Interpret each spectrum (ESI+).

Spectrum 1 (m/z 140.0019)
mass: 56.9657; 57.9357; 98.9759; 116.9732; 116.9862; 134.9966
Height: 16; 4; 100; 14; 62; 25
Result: Likely inorganic or metal-containing ion. (p = 0.80). Energy setting: 27.5.

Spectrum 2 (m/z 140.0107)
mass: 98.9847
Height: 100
ion: H4O4P+
Result: Ion formula C2H7NO4P+; adduct and structure open. (p = 0.99). Energy setting: 27.5.

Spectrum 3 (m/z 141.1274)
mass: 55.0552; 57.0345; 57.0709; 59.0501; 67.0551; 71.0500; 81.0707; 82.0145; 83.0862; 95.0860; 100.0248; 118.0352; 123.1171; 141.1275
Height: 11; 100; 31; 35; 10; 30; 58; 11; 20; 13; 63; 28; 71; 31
ion: C4H7+; C3H5O+; C4H9+; C3H7O+; C5H7+; C4H7O+; C6H9+; -; C6H11+; C7H11+; -; -; C9H15+; C9H17O+ (precursor)
Result: Ion formula probably C9H17O+. This spectrum alone may not be enough to confirm it. (p = 0.84). Energy setting: 27.5.
Ranked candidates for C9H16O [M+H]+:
0.18 8-Nonen-2-one, C=CCCCCCC(C)=O
0.82 other

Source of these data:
Organism listed for the study: Astragalus membranaceus
Mass spectrometer: Q Exactive
Data set: Reference metabolome of Astragalus membranaceus, several tissues, redundant spectra removed
